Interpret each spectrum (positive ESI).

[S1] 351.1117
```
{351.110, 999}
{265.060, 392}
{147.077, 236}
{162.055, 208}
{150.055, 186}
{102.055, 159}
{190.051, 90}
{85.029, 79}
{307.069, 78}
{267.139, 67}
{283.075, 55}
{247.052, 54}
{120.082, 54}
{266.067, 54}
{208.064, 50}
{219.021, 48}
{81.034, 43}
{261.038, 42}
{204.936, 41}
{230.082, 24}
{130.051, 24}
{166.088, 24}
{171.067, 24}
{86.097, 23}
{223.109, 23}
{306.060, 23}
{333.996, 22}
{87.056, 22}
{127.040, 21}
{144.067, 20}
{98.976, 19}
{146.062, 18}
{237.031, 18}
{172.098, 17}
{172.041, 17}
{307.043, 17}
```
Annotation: Low-mass fragments fit 130.051 C5H8NO3+, 127.040 C6H7O3+, 102.055 C4H8NO2+, 87.056 C3H7N2O+, 86.097 C5H12N+, 85.029 C4H5O2+, 81.034 C5H5O+. tR 33 s.

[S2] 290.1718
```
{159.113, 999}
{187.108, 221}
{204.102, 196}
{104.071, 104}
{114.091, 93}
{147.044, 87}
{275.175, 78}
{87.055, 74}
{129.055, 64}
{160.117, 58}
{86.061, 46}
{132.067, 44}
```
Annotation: Low-mass fragments fit 104.071 C4H10NO2+, 87.055 C3H7N2O+. Formula candidates: C12H24N3O5+ (66% of fragment height). tR 42 s.

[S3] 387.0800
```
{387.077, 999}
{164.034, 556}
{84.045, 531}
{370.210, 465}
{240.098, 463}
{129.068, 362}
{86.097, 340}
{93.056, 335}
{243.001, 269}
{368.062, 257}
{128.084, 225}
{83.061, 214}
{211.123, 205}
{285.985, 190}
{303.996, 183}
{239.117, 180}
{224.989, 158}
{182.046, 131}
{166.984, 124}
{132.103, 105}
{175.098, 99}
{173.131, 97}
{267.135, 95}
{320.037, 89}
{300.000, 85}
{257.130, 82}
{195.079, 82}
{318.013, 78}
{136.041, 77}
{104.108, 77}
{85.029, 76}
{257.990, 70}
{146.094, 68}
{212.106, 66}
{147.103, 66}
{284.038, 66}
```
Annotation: Low-mass fragments fit 132.103 C6H14NO2+, 104.108 C5H14NO+, 93.056 C3H9O3+, 86.097 C5H12N+, 85.029 C4H5O2+, 84.045 C4H6NO+, 83.061 C4H7N2+. Often a marker: 86.097 (leucine or isoleucine immonium), 84.045 (glutamate or glutamine fragment); isomers are possible. tR 46 s.

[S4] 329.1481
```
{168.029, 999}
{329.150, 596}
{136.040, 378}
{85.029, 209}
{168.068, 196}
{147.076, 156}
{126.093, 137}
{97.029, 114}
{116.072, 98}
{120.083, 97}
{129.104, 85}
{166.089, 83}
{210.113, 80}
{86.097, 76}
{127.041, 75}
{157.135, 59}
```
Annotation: Tentative composition C16H22N2NaO4+. This ion alone may not settle the call. tR 50 s.
Assigned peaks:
- 85.029 C4H5O2+
- 86.097 C5H12N+
- 97.029 C5H5O2+
- 136.040 C7H6NO2+
- 147.076 C5H11N2O3+
- 168.029 C7H6NO4+
- 168.068 C11H8N2+•
- 210.113 C11H16NO3+
- 329.150 C16H22N2NaO4+ precursor

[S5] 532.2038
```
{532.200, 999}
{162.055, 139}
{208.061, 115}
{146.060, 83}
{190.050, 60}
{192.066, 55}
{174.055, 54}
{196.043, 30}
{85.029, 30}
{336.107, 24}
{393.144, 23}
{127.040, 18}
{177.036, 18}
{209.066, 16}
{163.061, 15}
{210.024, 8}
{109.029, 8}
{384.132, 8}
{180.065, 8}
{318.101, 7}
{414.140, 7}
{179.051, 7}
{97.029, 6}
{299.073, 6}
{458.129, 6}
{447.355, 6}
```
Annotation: Low-mass fragments fit 109.029 C6H5O2+, 85.029 C4H5O2+. tR 93 s.

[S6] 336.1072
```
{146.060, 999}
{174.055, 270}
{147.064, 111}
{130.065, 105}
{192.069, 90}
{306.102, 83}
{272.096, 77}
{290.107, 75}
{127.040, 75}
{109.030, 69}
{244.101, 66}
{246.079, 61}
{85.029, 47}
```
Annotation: Ion formula C16H18NO7+; adduct and structure open. A better scan would help confirm this. tR 98 s.
Candidates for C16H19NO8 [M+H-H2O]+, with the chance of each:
- 2-oxindole-3-acetyl-glucose, O=C(CC1C(=O)Nc2ccccc21)OC1OC(CO)C(O)C(O)C1O, p=0.08
- O=C(CC1C(=O)Nc2ccccc21)OCC1OC(O)C(O)C(O)C1O (in silico), p=0.05
- other, p=0.87
Assigned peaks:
- 85.029 C4H5O2+
- 130.065 C9H8N+
- 146.060 C9H8NO+
- 174.055 C10H8NO2+

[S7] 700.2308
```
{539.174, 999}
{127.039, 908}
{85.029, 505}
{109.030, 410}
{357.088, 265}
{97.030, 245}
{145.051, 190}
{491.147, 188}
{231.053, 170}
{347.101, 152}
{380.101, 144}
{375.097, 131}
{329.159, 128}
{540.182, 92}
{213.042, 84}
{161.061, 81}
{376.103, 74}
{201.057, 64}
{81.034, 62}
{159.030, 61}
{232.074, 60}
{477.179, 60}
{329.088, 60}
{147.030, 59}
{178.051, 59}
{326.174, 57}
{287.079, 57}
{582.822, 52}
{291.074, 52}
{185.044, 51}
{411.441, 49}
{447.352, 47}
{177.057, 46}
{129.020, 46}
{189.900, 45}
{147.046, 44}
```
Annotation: Low-mass fragments fit 85.029 C4H5O2+, 81.034 C5H5O+. tR 116 s.

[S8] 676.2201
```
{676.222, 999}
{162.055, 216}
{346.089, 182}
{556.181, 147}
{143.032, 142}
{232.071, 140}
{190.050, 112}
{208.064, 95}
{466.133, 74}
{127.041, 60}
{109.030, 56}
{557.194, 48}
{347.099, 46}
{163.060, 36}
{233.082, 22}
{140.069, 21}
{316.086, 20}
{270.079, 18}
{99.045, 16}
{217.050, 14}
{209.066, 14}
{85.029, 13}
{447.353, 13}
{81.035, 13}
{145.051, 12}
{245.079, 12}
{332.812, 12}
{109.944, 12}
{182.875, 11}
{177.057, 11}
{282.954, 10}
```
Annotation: Low-mass fragments fit 99.045 C5H7O2+, 85.029 C4H5O2+, 81.035 C5H5O+. tR 123 s.

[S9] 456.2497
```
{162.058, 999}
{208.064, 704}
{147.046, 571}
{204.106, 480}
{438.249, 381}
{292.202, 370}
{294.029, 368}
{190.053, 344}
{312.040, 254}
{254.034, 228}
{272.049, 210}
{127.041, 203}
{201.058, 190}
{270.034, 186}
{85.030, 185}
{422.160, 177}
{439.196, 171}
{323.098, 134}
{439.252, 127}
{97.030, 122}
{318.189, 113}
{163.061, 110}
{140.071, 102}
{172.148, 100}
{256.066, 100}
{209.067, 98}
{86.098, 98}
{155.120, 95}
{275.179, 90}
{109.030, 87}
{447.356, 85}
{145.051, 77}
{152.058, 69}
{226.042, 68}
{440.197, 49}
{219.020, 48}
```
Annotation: Tentative composition C25H34N3O5+. This ion alone may not settle the call. Some main peaks are unassigned, so the spectrum may be mixed. tR 124 s.

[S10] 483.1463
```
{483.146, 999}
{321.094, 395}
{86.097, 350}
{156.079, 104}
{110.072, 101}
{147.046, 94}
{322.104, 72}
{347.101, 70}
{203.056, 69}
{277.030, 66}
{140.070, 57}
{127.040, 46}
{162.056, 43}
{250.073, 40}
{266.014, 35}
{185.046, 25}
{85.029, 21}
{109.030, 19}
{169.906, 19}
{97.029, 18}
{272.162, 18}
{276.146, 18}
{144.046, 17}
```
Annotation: Mass differences fit C6H10O5 to 321.094. Low-mass fragments fit 127.040 C6H7O3+, 86.097 C5H12N+, 85.029 C4H5O2+. Often a marker: 86.097 (leucine or isoleucine immonium); isomers are possible. tR 124 s.

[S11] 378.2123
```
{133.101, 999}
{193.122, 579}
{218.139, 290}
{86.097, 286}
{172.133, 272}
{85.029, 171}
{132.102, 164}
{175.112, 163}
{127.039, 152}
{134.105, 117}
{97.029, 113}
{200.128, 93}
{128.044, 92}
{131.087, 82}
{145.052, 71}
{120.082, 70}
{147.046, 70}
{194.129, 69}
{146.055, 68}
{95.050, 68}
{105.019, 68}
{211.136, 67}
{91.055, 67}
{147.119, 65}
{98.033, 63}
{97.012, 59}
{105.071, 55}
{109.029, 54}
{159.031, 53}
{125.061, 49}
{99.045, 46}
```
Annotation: Tentative composition C17H32NO8+. The call may need more than this one scan. tR 125 s.
Assigned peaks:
- 85.029 C4H5O2+
- 91.055 C7H7+
- 95.050 C6H7O+
- 97.029 C5H5O2+
- 99.045 C5H7O2+
- 105.019 C3H5O4+
- 109.029 C6H5O2+
- 125.061 C7H9O2+
- 127.039 C6H7O3+
- 133.101 C10H13+
- 172.133 C9H18NO2+
- 175.112 C12H15O+
- 193.122 C12H17O2+
- 200.128 C10H18NO3+
- 218.139 C10H20NO4+

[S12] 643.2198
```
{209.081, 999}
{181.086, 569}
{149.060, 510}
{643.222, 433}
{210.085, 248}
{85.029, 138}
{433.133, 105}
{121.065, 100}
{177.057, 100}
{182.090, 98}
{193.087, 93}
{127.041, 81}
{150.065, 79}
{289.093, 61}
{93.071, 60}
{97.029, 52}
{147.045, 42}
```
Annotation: Low-mass fragments fit 97.029 C5H5O2+, 85.029 C4H5O2+. tR 126 s.

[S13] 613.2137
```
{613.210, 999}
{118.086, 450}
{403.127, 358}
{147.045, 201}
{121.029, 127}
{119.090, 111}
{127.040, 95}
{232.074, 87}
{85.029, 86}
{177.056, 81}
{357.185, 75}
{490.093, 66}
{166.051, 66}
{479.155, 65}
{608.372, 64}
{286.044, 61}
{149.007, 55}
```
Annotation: Low-mass fragments fit 127.040 C6H7O3+, 118.086 C5H12NO2+, 85.029 C4H5O2+. tR 126 s.

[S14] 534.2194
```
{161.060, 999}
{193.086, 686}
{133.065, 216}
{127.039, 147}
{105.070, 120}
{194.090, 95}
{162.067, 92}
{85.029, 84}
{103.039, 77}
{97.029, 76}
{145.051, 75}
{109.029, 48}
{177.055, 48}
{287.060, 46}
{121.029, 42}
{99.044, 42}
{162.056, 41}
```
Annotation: [M+NH4]+ of C23H32O13; a weak lead is COc1cc(C=CCOC(=O)CC(C)(O)CC(=O)O)cc(OC)c1OC1OC(CO)C(O)C(O)C1O or something close to it. tR 127 s.
Candidates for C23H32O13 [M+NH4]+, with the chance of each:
- COc1cc(C=CCOC(=O)CC(C)(O)CC(=O)O)cc(OC)c1OC1OC(CO)C(O)C(O)C1O, p=0.15
- COc1cc(C=CCO)cc(OC)c1OC1OC(COC(=O)CC(C)(O)CC(=O)O)C(O)C(O)C1O, p=0.06
- other, p=0.79
Assigned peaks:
- 85.029 C4H5O2+
- 97.029 C5H5O2+
- 99.044 C5H7O2+
- 103.039 C4H7O3+
- 105.070 C8H9+
- 109.029 C6H5O2+
- 121.029 C7H5O2+
- 127.039 C6H7O3+
- 133.065 C9H9O+
- 161.060 C10H9O2+
- 162.056 C9H8NO2+
- 177.055 C10H9O3+
- 193.086 C11H13O3+
- 287.060 C8H15O11+

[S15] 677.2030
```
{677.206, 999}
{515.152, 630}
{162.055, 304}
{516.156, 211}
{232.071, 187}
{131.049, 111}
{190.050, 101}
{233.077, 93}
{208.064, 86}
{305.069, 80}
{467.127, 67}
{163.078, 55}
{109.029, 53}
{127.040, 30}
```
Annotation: C30H38NaO16+; most likely C30H38O16 as [M+Na]+. No structure assigned. Likely class: Organooxygen compounds. This ion alone may not settle the call. tR 128 s.
Assigned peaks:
- 109.029 C6H5O2+
- 131.049 C9H7O+
- 232.071 C11H13NaO4+•
- 233.077 C11H14NaO4+
- 515.152 C24H28NaO11+
- 677.206 C30H38NaO16+ precursor

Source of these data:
Source: Zea mays
Mass spectrometer: Q-Exactive
Preparation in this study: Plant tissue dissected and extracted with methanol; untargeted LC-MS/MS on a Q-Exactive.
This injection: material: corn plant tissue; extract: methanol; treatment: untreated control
Data set: Corn-Bacillus Interaction V
Keywords: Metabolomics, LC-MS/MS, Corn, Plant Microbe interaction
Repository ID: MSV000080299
